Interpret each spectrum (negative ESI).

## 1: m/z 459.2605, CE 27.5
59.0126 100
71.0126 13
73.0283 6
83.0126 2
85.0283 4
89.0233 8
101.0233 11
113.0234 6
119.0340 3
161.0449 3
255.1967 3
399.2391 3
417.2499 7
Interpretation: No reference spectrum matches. Tentative formulas, best first: C24H35N4O5-, score 0.24.

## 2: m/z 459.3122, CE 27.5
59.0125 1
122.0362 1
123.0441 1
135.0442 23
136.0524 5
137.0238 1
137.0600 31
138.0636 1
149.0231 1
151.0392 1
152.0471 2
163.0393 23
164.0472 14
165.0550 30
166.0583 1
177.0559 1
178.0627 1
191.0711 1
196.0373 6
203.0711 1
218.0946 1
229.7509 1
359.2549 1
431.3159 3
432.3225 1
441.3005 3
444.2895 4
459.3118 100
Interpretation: C28H43O5-; most likely C28H44O5 as [M-H]-. No structure assigned. (p = 0.85).
Peaks:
  459.3118: C28H43O5- precursor
  444.2895: C27H40O5-•
  441.3005: C28H41O4-
  431.3159: C27H43O4-
  196.0373: C9H8O5-•
  165.0550: C9H9O3-
  164.0472: C9H8O3-•
  163.0393: C9H7O3-
  137.0600: C8H9O2-
  136.0524: C8H8O2-•
  135.0442: C8H7O2-

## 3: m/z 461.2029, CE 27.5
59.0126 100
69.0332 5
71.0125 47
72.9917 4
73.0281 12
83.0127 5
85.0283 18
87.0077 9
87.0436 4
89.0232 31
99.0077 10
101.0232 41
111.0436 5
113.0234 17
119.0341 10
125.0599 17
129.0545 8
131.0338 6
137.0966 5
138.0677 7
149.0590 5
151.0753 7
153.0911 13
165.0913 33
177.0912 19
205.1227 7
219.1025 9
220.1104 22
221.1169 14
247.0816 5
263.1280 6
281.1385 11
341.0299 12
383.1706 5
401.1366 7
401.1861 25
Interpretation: C21H33O11-; most likely C21H34O11 as [M-H]-. No structure assigned.

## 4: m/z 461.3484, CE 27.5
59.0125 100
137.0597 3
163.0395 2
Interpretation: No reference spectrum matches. Tentative formulas, best first: C26H45N4O3-, score 0.10.

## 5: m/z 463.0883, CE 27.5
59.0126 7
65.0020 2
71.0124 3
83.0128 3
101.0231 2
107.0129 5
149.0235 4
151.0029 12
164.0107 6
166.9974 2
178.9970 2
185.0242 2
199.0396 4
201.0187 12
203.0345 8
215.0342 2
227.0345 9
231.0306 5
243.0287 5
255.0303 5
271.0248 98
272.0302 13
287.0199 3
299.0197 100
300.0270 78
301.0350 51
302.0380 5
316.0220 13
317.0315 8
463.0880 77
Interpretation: Likely Hyperoside, O=c1c(OC2OC(CO)C(O)C(O)C2O)c(-c2ccc(O)c(O)c2)oc2cc(O)cc(O)c12 or a close isomer (C21H20O12, [M-H]-). (p = 0.76).
Peaks:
  463.0880: C21H19O12- precursor
  316.0220: C15H8O8-•
  301.0350: C15H9O7-
  300.0270: C15H8O7-•
  231.0306: C12H7O5-
  227.0345: C13H7O4-
  203.0345: C11H7O4-
  199.0396: C12H7O3-
  149.0235: C8H5O3-

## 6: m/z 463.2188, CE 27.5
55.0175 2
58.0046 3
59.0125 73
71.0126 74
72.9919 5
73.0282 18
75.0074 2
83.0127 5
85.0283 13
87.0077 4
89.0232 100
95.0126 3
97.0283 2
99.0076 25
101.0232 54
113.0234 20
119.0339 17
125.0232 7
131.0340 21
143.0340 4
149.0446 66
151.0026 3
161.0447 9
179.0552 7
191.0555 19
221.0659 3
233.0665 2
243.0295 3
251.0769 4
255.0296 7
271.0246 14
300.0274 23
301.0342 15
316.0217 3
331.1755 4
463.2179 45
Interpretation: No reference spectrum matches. Tentative formulas, best first: C22H31N4O7-, score 0.20.

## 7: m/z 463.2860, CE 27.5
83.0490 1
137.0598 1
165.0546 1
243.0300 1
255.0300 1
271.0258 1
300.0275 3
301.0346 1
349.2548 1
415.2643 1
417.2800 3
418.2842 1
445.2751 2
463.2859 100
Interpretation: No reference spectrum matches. No confident formula. Precursor loses H2O to 445.2751, CH2O2 to 417.2800.

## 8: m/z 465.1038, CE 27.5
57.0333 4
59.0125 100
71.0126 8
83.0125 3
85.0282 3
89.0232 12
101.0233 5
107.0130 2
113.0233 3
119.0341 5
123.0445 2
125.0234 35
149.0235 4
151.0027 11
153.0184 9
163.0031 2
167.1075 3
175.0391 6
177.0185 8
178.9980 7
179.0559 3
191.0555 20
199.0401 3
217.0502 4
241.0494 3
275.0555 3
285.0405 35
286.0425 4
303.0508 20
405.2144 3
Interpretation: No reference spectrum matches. No confident formula. Precursor loses C6H10O5 to 303.0508, C6H12O6 to 285.0405.

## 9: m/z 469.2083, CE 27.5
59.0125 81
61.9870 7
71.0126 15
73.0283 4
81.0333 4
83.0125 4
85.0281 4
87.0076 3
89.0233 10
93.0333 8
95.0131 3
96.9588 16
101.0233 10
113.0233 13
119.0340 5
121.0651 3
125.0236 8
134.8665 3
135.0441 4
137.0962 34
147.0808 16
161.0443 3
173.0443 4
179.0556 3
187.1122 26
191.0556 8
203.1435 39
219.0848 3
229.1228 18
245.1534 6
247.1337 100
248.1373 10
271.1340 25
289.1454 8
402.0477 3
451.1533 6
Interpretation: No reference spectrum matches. Tentative formulas, best first: C24H29N4O6-, score 0.10.

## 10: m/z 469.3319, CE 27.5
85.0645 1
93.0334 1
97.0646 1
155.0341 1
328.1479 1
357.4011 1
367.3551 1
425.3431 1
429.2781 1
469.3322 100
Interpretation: The ion is C30H45O4-.

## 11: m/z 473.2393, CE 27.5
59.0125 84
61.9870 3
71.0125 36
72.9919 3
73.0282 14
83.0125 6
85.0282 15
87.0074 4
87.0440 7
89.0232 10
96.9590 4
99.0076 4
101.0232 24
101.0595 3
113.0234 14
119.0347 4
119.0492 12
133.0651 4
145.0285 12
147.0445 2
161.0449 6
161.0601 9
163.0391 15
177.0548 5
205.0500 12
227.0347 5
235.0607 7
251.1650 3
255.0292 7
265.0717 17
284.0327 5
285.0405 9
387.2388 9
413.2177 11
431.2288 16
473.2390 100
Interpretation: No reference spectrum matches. No confident formula. Precursor loses C2H2O to 431.2288, C2H4O2 to 413.2177, C3H2O3 to 387.2388.

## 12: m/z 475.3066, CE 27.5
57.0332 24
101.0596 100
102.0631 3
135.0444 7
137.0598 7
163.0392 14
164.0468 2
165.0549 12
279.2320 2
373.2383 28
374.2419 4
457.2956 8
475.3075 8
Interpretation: Tentative composition C28H43O6-.

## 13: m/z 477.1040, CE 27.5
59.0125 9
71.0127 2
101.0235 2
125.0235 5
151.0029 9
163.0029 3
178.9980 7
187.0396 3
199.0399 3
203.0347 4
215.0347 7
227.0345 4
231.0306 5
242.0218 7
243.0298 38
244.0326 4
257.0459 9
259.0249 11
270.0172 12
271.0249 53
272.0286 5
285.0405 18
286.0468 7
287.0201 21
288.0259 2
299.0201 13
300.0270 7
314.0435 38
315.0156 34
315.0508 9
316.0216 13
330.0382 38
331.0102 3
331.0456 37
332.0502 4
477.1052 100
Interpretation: [M-H]- of C22H22O12; a weak lead is Isorhamnetin-3-O-glucoside, COc1cc(-c2oc3cc(O)cc(O)c3c(=O)c2OC2OC(CO)C(O)C(O)C2O)ccc1O or something close to it. Likely class: Flavonoids. (p = 0.53).
Peaks:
  477.1052: C22H21O12- precursor
  331.0456: C16H11O8-
  330.0382: C16H10O8-•
  315.0508: C16H11O7-
  314.0435: C16H10O7-•
  300.0270: C15H8O7-•
  285.0405: C15H9O6-
  259.0249: C13H7O6-
  257.0459: C14H9O5-
  243.0298: C13H7O5-
  231.0306: C12H7O5-
  227.0345: C13H7O4-
  215.0347: C12H7O4-
  203.0347: C11H7O4-
  199.0399: C12H7O3-
  187.0396: C11H7O3-
  125.0235: C6H5O3-
Possible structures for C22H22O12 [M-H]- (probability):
  0.53 Isorhamnetin-3-O-glucoside, COc1cc(-c2oc3cc(O)cc(O)c3c(=O)c2OC2OC(CO)C(O)C(O)C2O)ccc1O
  0.47 not listed

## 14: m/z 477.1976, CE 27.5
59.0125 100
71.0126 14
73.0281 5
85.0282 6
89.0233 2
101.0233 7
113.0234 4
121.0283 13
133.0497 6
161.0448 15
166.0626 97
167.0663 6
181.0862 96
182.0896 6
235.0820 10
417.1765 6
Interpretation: Tentative composition C21H33O12-. The call may need more than this one scan. (p = 0.70).
Peaks:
  417.1765: C19H29O10-
  235.0820: C9H15O7-
  181.0862: C10H13O3-
  166.0626: C9H10O3-•
  161.0448: C6H9O5-
  133.0497: C5H9O4-
Possible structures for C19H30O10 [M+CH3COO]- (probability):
  0.33 COc1cc(CCCO)ccc1OC(CO)COC1OC(CO)C(O)C(O)C1O
  0.67 not listed

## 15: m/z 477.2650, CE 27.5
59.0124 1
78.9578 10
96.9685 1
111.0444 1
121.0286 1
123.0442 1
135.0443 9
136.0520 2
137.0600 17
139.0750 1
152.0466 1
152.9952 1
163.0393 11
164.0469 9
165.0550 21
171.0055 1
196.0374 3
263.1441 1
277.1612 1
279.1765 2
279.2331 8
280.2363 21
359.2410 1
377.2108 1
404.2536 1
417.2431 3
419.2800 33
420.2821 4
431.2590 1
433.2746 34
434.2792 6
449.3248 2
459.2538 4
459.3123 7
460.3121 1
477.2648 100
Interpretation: Tentative composition C30H37O5-. (p = 0.80).
Peaks:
  477.2648: C30H37O5- precursor
  459.2538: C30H35O4-
  433.2746: C29H37O3-
  417.2431: C28H33O3-
  279.2331: C18H31O2-
  279.1765: C20H23O-
  165.0550: C9H9O3-
  163.0393: C9H7O3-
  137.0600: C8H9O2-
  135.0443: C8H7O2-

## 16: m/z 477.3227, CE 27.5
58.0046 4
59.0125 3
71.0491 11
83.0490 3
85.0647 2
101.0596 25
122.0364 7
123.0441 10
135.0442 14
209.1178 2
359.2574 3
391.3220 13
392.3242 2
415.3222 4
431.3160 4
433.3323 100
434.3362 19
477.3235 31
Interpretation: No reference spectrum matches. Tentative formulas, best first: C29H41N4O2-, score 0.39. Precursor loses CO2 to 433.3323, C3H2O3 to 391.3220. Fragments with one fitting formula: 122.0364 C5H4N3O-.

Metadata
Source given for the study: Kadsura longipedunculata
Mass spectrometer: Q Exactive
Dataset: Reference metabolome of Kadsura longipedunculata, several tissues, redundant spectra removed
